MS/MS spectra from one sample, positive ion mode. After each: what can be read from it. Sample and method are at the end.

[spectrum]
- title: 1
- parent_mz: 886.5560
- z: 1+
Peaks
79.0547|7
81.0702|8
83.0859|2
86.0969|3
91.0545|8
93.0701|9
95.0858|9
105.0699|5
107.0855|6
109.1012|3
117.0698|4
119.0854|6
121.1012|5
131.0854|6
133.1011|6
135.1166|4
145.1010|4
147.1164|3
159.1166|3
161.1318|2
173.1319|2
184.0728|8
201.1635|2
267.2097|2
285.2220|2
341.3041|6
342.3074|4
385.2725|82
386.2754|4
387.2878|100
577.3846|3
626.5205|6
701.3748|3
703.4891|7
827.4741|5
Ion formula C50H81NO10P+; adduct and structure open. Eluted at 353 s. Collision energy 25.

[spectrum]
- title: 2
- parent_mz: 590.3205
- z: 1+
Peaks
81.0704|3
86.0968|21 C5H12N+
93.0702|3
95.0857|4
104.1071|20 C5H14NO+
109.1016|3
126.0548|5 C6H8NO2+
135.1166|3
138.0546|6 C7H8NO2+
146.9814|65 C2H5NaO4P+
147.1163|5 C11H15+
161.1317|5
168.0644|5 C6H11NNaO3+
175.1483|2
180.1378|2
186.0763|4
204.0865|12
352.1516|3
369.3505|20
385.2727|20
407.2546|36 C18H41NaO6P+
531.2470|100 C27H41NaO7P+ loss of C3H9N
590.3153|21
Probably LPC 22:6, C30H50NO7P, as [M+Na]+. Eluted at 354 s. Collision energy 25.

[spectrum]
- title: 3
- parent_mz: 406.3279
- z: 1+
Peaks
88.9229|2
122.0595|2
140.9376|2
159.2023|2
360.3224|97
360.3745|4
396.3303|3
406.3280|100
Best ion formula, uncertain: C23H45NNaO3+. Another ion of the same compound would help confirm this. Eluted at 353 s. Collision energy 25.

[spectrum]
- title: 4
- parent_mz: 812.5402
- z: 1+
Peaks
86.0968|39 C5H12N+
146.9814|35 C2H5NaO4P+
162.9553|4
184.0730|59
206.0553|4 C5H14NNaO4P+
245.0182|7 C7H11NaO6P+
304.0911|32
305.0391|7
317.0391|5
318.1068|6
329.1117|17
363.1044|7
376.1124|12
388.1846|31
395.0946|4
441.2361|11
460.2066|5 C19H36NNaO8P+
489.3539|11 C28H50NaO5+
500.3108|26 C24H48NNaO6P+
501.2571|11
501.3522|40
513.2588|8 C24H43NaO8P+
541.3830|11
572.3290|9
585.3541|5
591.3158|4
611.4633|43
613.3471|4
625.3466|43 C31H55NaO9P+
629.4738|100
665.3774|10
684.4202|22 C34H64NNaO9P+
724.4518|9 C37H68NNaO9P+ loss of C5H12O
735.4561|10
753.4601|41
812.5312|29
Tentatively the lipid PC 34:2;O2 (C42H80NO10P, [M+Na]+). Eluted at 354 s. Collision energy 25.

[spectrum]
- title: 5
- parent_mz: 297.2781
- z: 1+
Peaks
79.0546|6 C6H7+
81.0703|34 C6H9+
83.0860|39 C6H11+
85.1016|13 C6H13+
93.0702|11 C7H9+
95.0858|38 C7H11+
97.0650|17 C6H9O+
97.1015|42 C7H13+
107.0857|18 C8H11+
109.1013|27 C8H13+
111.0805|15 C7H11O+
111.1170|26 C8H15+
121.1012|39 C9H13+
123.1169|18 C9H15+
125.0959|16 C8H13O+
125.1325|9 C9H17+
129.0909|6 C7H13O2+
135.1166|52 C10H15+
137.1322|10 C10H17+
139.1116|12 C9H15O+
149.1323|39 C11H17+
151.1477|9 C11H19+
153.1270|11 C10H17O+
163.1477|26 C12H19+
165.1636|8 C12H21+
167.1427|10 C11H19O+
177.1633|18
181.1588|8 C12H21O+
191.1789|16
195.1738|6 C13H23O+
205.1950|5
209.1895|4 C14H25O+ loss of C5H12O
247.2415|100 C18H31+ loss of CH6O2
265.2520|63 C18H33O+ loss of CH4O
279.2315|9
297.2773|9 precursor
Likely formula C19H36O2 ([M+H]+, ion C19H37O2+). Class: Fatty Acyls. Eluted at 356 s. Collision energy 25.

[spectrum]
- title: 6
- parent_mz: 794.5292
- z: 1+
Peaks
86.0968|9 C5H12N+
146.9812|2
184.0730|6
611.4633|100
735.4560|71 C39H69NaO9P+ loss of C3H9N
794.5291|16 precursor
Probably PC 34:3;O, C42H78NO9P, as [M+Na]+. Eluted at 358 s. Collision energy 25.

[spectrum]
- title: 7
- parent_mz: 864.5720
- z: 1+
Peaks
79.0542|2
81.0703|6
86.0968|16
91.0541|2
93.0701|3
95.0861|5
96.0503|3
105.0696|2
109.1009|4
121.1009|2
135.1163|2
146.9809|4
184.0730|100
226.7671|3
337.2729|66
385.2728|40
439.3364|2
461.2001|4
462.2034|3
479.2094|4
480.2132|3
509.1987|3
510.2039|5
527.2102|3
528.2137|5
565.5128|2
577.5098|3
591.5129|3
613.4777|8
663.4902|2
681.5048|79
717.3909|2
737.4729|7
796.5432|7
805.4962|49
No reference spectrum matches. Formula: undetermined. By mass alone: 86.0968 C5H12N+, 81.0703 C6H9+. Eluted at 357 s. Collision energy 25.

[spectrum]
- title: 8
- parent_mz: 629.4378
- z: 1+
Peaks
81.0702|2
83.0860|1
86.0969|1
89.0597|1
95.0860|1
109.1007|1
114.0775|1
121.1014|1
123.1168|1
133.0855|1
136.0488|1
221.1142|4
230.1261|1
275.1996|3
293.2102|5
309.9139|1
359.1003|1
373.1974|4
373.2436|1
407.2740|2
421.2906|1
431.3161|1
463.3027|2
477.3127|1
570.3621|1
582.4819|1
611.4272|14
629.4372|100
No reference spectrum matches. Formula: undetermined. By mass alone: 121.1014 C9H13+, 109.1007 C8H13+, 95.0860 C7H11+, 89.0597 C4H9O2+, 83.0860 C6H11+, 81.0702 C6H9+. Eluted at 355 s. Collision energy 25.

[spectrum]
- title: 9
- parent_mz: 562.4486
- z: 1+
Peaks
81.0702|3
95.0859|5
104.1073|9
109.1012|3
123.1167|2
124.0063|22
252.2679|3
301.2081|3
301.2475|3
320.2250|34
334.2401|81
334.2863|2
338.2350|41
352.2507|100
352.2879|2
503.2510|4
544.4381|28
Likely formula C31H63NO5S ([M+H]+, ion C31H64NO5S+). Eluted at 357 s. Collision energy 25.

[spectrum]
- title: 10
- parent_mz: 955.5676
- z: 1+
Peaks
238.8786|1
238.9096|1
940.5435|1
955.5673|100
Best ion formula, uncertain: C56H84KO10+. Another ion of the same compound would help confirm this. Eluted at 358 s. Collision energy 25.

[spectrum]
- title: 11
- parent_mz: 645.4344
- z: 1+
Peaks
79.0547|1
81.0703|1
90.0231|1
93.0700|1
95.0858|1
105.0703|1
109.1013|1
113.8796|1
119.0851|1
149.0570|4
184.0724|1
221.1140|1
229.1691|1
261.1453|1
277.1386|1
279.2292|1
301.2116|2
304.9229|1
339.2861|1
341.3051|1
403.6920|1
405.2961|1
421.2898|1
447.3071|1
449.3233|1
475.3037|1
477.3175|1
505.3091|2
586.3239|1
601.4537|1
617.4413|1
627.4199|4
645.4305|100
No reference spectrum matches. Formula: undetermined. Precursor loses CO to 617.4413. By mass alone: 109.1013 C8H13+, 105.0703 C8H9+, 95.0858 C7H11+, 93.0700 C7H9+, 81.0703 C6H9+, 79.0547 C6H7+. Eluted at 355 s. Collision energy 25.

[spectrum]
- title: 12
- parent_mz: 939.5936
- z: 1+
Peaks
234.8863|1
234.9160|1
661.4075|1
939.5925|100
Best ion formula, uncertain: C56H84NaO10+. Another ion of the same compound would help confirm this. Eluted at 357 s. Collision energy 25.

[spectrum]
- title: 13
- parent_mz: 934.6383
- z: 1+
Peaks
83.0495|3
149.0596|3
163.1112|2
219.1739|13 C15H23O+
267.1224|2
415.1740|94
471.2368|83 C27H35O7+
527.2992|100 C31H43O7+
563.2263|36
581.2372|34 C32H37O10+
583.3624|16 C35H51O7+
619.2894|31
637.2999|24 C36H45O10+
639.4248|12 C39H59O7+
675.3521|35
693.3622|11 C40H53O10+
731.4146|34
749.4217|3
787.4775|5
843.5364|3
899.6036|3
[M+NH4]+ of C56H84O10; best candidate, uncertain: CC(C)(C)c1cc(CCC(=O)OCC(CO)(COC(=O)CCc2cc(C(C)(C)C)c(O)c(C(C)(C)C)c2)COC(=O)CCc2cc(C(C)(C)C)c(O)c(C(C)(C)C)c2)cc(C(C)(C)C)c1O. Eluted at 357 s. Collision energy 25.
Possible structures for C56H84O10 [M+NH4]+ (probability): CC(C)(C)c1cc(CCC(=O)OCC(CO)(COC(=O)CCc2cc(C(C)(C)C)c(O)c(C(C)(C)C)c2)COC(=O)CCc2cc(C(C)(C)C)c(O)c(C(C)(C)C)c2)cc(C(C)(C)C)c1O 0.70 | something else 0.30

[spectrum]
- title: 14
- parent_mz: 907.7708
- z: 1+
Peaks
81.0702|5 C6H9+
83.0860|2
86.0966|1
93.0701|2
95.0860|5 C7H11+
97.1012|2
100.8601|3
107.0859|1
109.1013|3 C8H13+
121.1009|2
123.1167|2
135.1167|1
155.0108|1
161.1316|1
184.0728|9 C9H12O4+•
227.9577|2
265.2524|1
293.2089|1
299.0597|1
337.2726|56 C19H38NaO3+
338.2805|2
473.2646|2
503.1865|4
505.2006|4
601.5261|2
603.5317|7 C37H72NaO4+
605.5513|4
606.5516|3
607.5585|2
608.5679|2
623.4962|3
625.5171|9 C39H70NaO4+
627.5309|2
724.5129|3
848.4933|3
907.7709|100 precursor
Likely formula C57H104O6 ([M+Na]+, ion C57H104NaO6+). Eluted at 353 s. Collision energy 25.

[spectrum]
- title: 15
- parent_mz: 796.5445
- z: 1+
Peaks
86.0968|13 C5H12N+
146.9814|11 C2H5NaO4P+
184.0729|31
313.2725|4
573.4847|2
613.4790|100
621.4868|3
737.4714|58 C39H71NaO9P+ loss of C3H9N
796.5443|33 precursor
Probably PC 34:2;O, C42H80NO9P, as [M+Na]+. Another ion of the same compound would help confirm this. Eluted at 353 s. Collision energy 25.

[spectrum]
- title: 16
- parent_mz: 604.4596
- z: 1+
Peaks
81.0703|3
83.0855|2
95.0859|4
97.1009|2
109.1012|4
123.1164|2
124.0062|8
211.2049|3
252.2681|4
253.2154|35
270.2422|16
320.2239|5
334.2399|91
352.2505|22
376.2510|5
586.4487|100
Likely formula C33H65NO6S ([M+H]+, ion C33H66NO6S+). Eluted at 355 s. Collision energy 25.

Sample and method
Instrument: Thermo Q Exactive Plus Orbitrap
Run type: pooled QC
Method: positive mode, reversed phase C18
Sample: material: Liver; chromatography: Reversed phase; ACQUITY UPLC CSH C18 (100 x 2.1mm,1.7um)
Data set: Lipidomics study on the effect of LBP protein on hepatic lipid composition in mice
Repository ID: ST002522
